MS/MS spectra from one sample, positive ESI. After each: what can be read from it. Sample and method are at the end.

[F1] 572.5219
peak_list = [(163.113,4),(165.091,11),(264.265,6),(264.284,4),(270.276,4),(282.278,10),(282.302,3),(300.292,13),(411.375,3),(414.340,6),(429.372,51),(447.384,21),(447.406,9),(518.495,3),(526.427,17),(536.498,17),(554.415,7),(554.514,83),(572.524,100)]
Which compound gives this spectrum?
Best ion formula, uncertain: C34H70NO5+. Estimated probability 0.64. Retention time: 5.7 min.
Annotated peaks: 572.524 C34H70NO5+ (precursor); 554.514 C34H68NO4+ (H2O lost); 447.406 C26H55O5+; 300.292 C18H38NO2+; 282.278 C18H36NO+; 165.091 C10H13O2+

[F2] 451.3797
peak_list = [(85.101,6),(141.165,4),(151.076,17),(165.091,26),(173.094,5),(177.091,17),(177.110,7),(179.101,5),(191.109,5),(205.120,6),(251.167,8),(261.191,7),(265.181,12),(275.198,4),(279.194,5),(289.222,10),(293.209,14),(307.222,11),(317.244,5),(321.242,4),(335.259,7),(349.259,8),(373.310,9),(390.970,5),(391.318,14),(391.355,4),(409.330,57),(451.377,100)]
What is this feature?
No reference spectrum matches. Formula candidates: C28H51O4+ (54% of fragment height). Low-mass fragments fit 85.101 C6H13+. Retention time: 5.5 min.

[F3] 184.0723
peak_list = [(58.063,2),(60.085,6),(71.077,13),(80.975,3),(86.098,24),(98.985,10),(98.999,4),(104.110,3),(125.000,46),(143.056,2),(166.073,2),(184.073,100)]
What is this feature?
The ion is C5H15NO4P+. This scan alone may not settle the call. Estimated probability 0.95. Retention time: 5.8 min.
Annotated peaks: 184.073 C5H15NO4P+ (precursor); 125.000 C2H6O4P+ (C3H9N lost); 98.985 H4O4P+ (C5H11N lost); 80.975 H2O3P+

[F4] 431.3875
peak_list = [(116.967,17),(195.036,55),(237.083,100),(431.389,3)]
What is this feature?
Best ion formula, uncertain: C29H51O2+. This scan alone may not settle the call. Much of the strong signal is not assigned to this ion. Retention time: 5.0 min.

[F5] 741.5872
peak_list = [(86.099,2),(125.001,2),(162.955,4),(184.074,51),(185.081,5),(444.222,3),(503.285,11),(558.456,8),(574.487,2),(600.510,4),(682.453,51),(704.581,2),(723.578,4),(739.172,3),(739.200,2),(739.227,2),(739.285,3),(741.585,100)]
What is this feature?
Best ion formula, uncertain: C42H82N2O6P+. Retention time: 5.8 min.

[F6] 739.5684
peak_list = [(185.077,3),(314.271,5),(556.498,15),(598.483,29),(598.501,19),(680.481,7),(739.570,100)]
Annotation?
Ion C40H81N2NaO6P+, likely [M+Na]+ of C40H81N2O6P; structure open. This scan alone may not settle the call. Estimated probability 0.81. Retention time: 6.0 min.
Annotated peaks: 739.570 C40H81N2NaO6P+ (precursor); 314.271 C18H36NO3+

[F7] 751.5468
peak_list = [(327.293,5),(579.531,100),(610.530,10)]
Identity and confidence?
Best ion formula, uncertain: C40H80O10P+. Retention time: 6.4 min.

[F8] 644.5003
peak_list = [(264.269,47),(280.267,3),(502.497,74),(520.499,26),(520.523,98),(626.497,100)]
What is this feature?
Best ion formula, uncertain: C36H71NO6P+. Estimated probability 0.59. Retention time: 5.8 min.
Annotated peaks: 502.497 C34H64NO+; 264.269 C18H34N+

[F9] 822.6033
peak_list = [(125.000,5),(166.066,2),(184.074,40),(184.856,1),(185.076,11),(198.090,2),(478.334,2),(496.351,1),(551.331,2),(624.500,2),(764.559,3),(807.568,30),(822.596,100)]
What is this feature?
Best ion formula, uncertain: C47H85NO8P+. Retention time: 6.1 min.
Annotated peaks: 822.596 C47H85NO8P+ (precursor); 764.559 C44H79NO7P+ (C3H6O lost); 184.074 C5H15NO4P+; 166.066 C12H8N+; 125.000 C2H6O4P+

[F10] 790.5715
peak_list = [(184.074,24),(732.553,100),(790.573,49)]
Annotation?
Best ion formula, uncertain: C46H81NO7P+. This scan alone may not settle the call. Much of the strong signal is not assigned to this ion. Retention time: 6.0 min.

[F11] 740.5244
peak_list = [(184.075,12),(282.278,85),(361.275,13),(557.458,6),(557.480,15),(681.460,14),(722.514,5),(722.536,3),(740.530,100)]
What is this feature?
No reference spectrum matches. Formula candidates: C39H75NNaO10+ (94% of fragment height). The first would be C39H75NO10 as [M+Na]+. If C39H75NNaO10+: fragments: 722.514 C39H73NNaO9+, 681.460 C36H66NaO10+, 557.480 C33H65O6+, 361.275 C23H37O3+, 282.278 C18H36NO+, 184.075 C12H10NO+. Retention time: 4.9 min.

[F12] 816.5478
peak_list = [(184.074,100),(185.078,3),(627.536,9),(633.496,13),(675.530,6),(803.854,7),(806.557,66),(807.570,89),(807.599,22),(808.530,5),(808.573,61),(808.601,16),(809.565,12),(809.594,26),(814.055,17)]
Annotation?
The ion is C47H79NO8P+. This scan alone may not settle the call. Retention time: 6.0 min.

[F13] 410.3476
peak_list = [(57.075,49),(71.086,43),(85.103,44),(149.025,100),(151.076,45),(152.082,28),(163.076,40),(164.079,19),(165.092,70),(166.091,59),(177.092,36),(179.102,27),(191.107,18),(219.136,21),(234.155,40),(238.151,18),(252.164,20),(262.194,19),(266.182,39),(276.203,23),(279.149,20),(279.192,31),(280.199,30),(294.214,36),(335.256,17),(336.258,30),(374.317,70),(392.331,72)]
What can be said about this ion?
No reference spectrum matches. No confident formula. Low-mass fragments fit 71.086 C5H11+. Retention time: 4.9 min.

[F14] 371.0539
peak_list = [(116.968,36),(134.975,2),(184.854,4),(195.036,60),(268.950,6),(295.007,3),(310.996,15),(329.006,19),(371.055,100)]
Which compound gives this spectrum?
Likely metal adduct ion. Estimated probability 0.78. Retention time: 5.0 min.

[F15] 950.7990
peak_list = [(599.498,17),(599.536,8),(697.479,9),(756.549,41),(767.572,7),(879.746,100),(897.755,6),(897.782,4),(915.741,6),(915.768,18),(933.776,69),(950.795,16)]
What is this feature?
Best ion formula, uncertain: C57H108NO9+. Retention time: 6.5 min.
Annotated peaks: 950.795 C57H108NO9+ (precursor); 933.776 C57H105O9+ (NH3 lost); 915.768 C57H103O8+ (H2O + NH3 lost); 897.782 C54H105O9+ (C3H3N lost); 897.755 C57H101O7+ (2 H2O + NH3 lost); 879.746 C57H99O6+ (H9NO3 lost); 599.536 C40H71O3+

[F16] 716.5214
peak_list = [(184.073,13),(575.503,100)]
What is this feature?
Best ion formula, uncertain: C39H75NO8P+. Likely class: Glycerophospholipids. Estimated probability 0.87. Retention time: 6.4 min.
Annotated peaks: 575.503 C37H67O4+; 184.073 C5H15NO4P+

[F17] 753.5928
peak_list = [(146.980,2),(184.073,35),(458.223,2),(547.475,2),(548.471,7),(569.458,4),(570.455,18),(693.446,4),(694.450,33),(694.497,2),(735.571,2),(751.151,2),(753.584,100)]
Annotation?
Ion C43H82N2O6P+, likely [M+H]+ of C43H81N2O6P; structure open. Estimated probability 0.82. Retention time: 5.6 min.
Annotated peaks: 753.584 C43H82N2O6P+ (precursor); 184.073 C5H15NO4P+

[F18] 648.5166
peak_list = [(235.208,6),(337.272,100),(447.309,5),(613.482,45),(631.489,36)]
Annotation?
Best ion formula, uncertain: C39H70NO6+. Retention time: 6.4 min.
Annotated peaks: 613.482 C39H65O5+ (H2O + NH3 lost); 447.309 C27H43O5+; 337.272 C21H37O3+; 235.208 C16H27O+

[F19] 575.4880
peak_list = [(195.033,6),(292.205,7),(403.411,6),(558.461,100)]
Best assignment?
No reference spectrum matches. Formula candidates: C34H63N4O3+ (66% of fragment height). If C34H63N4O3+: fragment formulas: 558.461 C34H60N3O3+, 292.205 C21H26N+. Neutral losses: NH3 to 558.461. Retention time: 5.0 min.

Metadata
Organism: Homo sapiens
Material: plasma
Method: QTOF positive mode
Study: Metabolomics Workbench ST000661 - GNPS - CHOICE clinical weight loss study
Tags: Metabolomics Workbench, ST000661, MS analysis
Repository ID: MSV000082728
